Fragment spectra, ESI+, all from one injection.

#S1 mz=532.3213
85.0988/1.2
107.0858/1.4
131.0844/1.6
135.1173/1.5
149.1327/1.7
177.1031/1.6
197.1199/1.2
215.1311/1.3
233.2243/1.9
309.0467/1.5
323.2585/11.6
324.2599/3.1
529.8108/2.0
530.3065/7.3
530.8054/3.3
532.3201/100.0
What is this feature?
Fragments with one fitting formula: 149.1327 C11H17+, 107.0858 C8H11+. Formula: undetermined. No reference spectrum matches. RT = 348 s

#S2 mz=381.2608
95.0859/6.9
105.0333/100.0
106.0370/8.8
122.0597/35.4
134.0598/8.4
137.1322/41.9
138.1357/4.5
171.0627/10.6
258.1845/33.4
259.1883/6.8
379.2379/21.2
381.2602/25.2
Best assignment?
Fragments with one fitting formula: 137.1322 C10H17+, 122.0597 C7H8NO+, 95.0859 C7H11+. Formula: undetermined. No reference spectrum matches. RT = 353 s

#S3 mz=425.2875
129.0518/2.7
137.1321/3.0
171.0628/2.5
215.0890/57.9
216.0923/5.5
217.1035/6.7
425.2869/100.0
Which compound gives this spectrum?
Fragments: 217.1035 C8H18NaO5+, 215.0890 C8H16NaO5+, 171.0628 C6H12NaO4+, 137.1321 C10H17+, 129.0518 C4H10NaO3+. C22H42NaO6+; most likely C22H42O6 as [M+Na]+. No structure assigned. RT = 354 s

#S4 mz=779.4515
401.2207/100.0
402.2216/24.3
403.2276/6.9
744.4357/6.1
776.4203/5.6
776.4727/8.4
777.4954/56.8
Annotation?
C48H60N4NaO4+; most likely C24H30N2O2 as [2M+Na]+. No structure assigned. This ion alone may not settle the call. RT = 355 s

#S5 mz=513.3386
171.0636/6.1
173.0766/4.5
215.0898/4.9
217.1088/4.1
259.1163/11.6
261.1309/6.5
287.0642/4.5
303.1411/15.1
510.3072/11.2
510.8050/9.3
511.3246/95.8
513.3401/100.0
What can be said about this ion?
Tentative composition C26H50NaO8+. RT = 358 s

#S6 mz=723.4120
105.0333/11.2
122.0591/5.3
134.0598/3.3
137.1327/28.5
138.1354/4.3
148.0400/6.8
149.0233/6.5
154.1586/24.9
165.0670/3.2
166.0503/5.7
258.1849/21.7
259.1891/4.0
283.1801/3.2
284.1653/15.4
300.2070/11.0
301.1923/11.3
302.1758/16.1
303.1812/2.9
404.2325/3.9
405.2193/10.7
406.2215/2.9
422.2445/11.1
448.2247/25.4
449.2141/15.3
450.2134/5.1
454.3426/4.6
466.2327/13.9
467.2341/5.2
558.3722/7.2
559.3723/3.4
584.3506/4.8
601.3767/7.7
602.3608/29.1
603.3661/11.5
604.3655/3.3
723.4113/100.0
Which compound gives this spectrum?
C43H55N4O6+; most likely C43H54N4O6 as [M+H]+. No structure assigned. RT = 361 s

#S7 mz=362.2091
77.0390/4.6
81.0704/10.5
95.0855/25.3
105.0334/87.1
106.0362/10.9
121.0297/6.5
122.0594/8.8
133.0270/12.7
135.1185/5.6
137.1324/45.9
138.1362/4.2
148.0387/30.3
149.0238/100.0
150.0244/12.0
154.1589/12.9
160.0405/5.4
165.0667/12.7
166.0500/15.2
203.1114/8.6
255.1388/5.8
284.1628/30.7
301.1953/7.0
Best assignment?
Neutral losses: C6H6 to 284.1628. Ranked ion formulas (unconfirmed): C17H33NO5P+ (score 0.55, explains 69%). If right, neutral C17H32NO5P, [M+H]+. If C17H33NO5P+: assigned ions: 284.1628 C11H27NO5P+, 154.1589 C10H20N+, 148.0387 C8H6NO2+, 137.1324 C10H17+, 105.0334 C7H5O+, 95.0855 C7H11+. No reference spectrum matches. RT = 361 s

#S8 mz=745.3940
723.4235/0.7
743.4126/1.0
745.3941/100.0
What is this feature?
Tentative composition C43H54N4NaO6+. This ion alone may not settle the call. RT = 362 s

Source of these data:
Source given for the study: Marine Sediment
Acquired on: impact
Study design: Marine reef sediment samples were extracted with methanol and profiled by untargeted LC-MS/MS for a molecular networking survey. No experimental treatment groups are defined; samples are environmental sediments with solvent blanks and standard mixes.
Sample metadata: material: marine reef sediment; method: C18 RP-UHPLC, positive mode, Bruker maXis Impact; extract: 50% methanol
Study: SEED Sediment Samples Dec 2018
Accession: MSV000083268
